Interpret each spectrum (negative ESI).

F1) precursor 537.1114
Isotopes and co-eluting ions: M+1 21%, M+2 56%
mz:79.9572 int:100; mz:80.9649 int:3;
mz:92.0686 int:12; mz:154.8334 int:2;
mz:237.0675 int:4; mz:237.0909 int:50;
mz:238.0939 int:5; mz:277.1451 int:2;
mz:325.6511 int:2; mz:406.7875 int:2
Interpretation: Likely inorganic or metal-containing ion. (p = 0.80). It comes off at 9.8 min. Collision energy 77.

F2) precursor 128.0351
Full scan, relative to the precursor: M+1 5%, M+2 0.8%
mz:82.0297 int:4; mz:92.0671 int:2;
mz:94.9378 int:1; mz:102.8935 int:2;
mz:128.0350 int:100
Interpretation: Composition C5H6NO3-; not identified further. It comes off at 9.8 min. Collision energy 77.

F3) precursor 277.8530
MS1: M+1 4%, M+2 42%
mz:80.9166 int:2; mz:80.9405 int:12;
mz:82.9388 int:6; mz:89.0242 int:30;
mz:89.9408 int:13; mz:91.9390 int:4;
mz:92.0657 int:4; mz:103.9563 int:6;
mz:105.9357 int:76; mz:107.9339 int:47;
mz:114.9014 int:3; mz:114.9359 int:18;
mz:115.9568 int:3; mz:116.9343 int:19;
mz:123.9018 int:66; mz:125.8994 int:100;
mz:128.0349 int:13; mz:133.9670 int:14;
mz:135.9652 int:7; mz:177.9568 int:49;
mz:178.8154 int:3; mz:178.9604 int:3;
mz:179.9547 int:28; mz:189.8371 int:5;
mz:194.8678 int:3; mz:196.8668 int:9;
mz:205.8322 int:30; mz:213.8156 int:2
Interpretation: Likely inorganic or metal-containing ion. (p = 0.80). It comes off at 9.8 min. Collision energy 77.

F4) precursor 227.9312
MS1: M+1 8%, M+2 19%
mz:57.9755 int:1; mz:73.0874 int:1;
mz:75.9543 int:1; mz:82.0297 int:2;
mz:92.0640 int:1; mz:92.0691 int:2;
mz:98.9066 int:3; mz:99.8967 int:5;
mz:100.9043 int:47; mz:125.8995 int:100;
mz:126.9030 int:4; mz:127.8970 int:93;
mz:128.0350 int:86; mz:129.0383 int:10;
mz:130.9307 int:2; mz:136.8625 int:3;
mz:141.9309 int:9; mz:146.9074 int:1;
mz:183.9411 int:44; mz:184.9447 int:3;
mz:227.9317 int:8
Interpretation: Likely inorganic or metal-containing ion. (p = 0.80). It comes off at 9.8 min. Collision energy 77.

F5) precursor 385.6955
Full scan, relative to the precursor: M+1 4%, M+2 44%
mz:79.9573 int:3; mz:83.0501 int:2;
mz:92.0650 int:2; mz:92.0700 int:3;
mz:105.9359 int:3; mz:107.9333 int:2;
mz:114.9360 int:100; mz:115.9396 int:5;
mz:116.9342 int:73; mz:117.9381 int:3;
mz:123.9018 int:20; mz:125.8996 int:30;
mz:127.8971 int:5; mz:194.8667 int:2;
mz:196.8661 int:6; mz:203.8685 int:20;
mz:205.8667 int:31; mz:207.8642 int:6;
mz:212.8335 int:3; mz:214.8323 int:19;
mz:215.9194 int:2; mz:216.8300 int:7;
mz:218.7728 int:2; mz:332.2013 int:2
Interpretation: Likely inorganic or metal-containing ion. (p = 0.80). It comes off at 9.8 min. Collision energy 77.

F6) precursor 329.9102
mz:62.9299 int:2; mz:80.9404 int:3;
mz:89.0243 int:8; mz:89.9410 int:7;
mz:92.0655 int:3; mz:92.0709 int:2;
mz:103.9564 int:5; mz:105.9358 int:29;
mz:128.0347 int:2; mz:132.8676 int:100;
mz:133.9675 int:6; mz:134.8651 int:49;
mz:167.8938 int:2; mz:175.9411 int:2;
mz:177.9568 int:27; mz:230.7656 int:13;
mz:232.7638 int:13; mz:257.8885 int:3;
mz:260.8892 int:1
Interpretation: Likely inorganic or metal-containing ion. (p = 0.80) The spectrum may be mixed. It comes off at 9.8 min. Collision energy 77.

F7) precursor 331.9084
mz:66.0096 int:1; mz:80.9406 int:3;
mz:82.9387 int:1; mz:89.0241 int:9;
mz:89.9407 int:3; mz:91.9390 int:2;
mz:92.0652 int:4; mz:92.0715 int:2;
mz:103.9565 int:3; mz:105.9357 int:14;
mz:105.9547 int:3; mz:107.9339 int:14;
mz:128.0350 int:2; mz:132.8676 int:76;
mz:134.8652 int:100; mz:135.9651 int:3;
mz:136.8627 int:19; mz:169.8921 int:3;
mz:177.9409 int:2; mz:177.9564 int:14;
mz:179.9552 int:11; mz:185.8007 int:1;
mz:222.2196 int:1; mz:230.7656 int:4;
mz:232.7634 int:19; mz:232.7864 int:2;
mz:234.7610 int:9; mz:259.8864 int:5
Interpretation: Likely inorganic or metal-containing ion. (p = 0.80) The spectrum may be mixed. It comes off at 9.8 min. Collision energy 77.

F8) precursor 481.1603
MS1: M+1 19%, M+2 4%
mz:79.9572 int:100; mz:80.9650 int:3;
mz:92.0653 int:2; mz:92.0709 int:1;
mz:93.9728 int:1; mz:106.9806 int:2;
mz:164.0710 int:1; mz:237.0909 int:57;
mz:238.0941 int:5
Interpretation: Tentative formulas, best first: C17H29N4O10S- 0.36. It comes off at 9.8 min. Collision energy 77.

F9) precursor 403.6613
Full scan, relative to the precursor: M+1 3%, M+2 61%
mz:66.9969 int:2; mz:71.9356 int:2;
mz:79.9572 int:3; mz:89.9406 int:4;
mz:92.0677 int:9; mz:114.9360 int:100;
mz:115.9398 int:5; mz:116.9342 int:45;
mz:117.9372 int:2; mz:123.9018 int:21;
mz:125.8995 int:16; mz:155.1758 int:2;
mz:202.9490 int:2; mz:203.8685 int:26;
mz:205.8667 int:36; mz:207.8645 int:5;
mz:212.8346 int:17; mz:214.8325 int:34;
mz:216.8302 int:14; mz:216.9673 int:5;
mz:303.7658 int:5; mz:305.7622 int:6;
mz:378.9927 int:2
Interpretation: Likely inorganic or metal-containing ion. (p = 0.80). It comes off at 9.8 min. Collision energy 77.

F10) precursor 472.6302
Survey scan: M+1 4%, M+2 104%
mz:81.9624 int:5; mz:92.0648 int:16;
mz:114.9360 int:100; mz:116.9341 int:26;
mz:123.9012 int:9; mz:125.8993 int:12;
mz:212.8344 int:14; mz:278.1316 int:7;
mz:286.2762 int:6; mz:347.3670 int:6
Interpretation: Likely inorganic or metal-containing ion. (p = 0.80). It comes off at 9.8 min. Collision energy 77.

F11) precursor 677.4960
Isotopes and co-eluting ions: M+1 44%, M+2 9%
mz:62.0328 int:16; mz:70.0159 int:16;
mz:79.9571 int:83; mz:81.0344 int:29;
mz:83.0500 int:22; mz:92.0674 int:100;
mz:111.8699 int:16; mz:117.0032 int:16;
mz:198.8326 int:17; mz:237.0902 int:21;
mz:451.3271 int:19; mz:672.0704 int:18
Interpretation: No confident match or formula. It comes off at 9.8 min. Collision energy 77.

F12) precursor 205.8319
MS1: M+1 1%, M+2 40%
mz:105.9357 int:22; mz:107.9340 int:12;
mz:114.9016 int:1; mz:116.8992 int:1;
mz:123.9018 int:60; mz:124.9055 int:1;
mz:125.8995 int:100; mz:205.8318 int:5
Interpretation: Likely inorganic or metal-containing ion. (p = 0.80). It comes off at 9.9 min. Collision energy 77.

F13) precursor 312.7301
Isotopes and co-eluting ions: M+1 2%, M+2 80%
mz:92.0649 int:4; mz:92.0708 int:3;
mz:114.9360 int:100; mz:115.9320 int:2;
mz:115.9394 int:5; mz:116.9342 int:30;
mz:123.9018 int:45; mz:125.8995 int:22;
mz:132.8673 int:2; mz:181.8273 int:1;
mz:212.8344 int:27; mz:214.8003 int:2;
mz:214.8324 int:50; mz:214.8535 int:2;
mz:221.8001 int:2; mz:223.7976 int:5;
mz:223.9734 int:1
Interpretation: Likely inorganic or metal-containing ion. (p = 0.80). It comes off at 9.9 min. Collision energy 77.

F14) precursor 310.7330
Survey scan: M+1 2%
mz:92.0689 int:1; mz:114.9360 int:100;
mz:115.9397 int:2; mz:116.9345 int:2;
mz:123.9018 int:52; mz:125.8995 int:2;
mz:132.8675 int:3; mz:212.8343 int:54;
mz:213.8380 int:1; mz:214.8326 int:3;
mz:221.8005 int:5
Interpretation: Likely inorganic or metal-containing ion. (p = 0.80). It comes off at 9.9 min. Collision energy 77.

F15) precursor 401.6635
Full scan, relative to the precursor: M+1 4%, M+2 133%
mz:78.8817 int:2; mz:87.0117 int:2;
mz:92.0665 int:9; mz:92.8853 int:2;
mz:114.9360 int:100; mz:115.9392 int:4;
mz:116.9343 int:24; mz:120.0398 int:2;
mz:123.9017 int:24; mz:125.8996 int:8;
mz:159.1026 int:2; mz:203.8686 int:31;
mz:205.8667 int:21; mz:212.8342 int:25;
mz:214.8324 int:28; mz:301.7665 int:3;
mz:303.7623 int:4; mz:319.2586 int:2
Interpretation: Likely inorganic or metal-containing ion. (p = 0.80). It comes off at 9.9 min. Collision energy 77.

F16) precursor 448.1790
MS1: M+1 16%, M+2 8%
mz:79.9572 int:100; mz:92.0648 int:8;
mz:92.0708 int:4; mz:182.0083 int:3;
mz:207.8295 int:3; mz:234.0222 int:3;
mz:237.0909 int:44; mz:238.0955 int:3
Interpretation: Tentative formulas, best first: C23H30NO6S- 0.41. It comes off at 9.9 min. Collision energy 77.

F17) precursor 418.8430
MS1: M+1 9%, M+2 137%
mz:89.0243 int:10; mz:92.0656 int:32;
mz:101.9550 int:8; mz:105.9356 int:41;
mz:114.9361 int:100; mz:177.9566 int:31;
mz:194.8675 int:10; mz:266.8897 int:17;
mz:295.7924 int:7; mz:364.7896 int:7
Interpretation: Likely inorganic or metal-containing ion. (p = 0.80). It comes off at 9.9 min. Collision energy 77.

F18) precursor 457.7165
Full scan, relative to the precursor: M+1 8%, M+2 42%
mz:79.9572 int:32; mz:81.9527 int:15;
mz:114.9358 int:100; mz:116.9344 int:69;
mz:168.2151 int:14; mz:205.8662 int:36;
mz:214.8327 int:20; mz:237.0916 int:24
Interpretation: Likely inorganic or metal-containing ion. (p = 0.80). It comes off at 9.9 min. Collision energy 77.

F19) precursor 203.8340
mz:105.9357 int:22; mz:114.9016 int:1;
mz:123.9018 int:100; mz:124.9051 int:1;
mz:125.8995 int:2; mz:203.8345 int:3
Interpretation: Likely inorganic or metal-containing ion. (p = 0.80). It comes off at 9.9 min. Collision energy 77.

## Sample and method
Instrument: Thermo Q Exactive Orbitrap
Preparation in this study: Cells quenched with liquid nitrogen, extracted with ice-cold methanol by freeze/thaw cycles, dried and resuspended. ZIC-pHILIC HILIC on Dionex 3000 with Q Exactive Orbitrap, positive/negative polarity switching, full scan.
Run type: pooled QC
Method: MS/MS negative mode
Run details: chromatography: HILIC; SeQuant ZIC-pHILIC (150 x 4.2 mm, 5 um); material: Cultured cells
Study: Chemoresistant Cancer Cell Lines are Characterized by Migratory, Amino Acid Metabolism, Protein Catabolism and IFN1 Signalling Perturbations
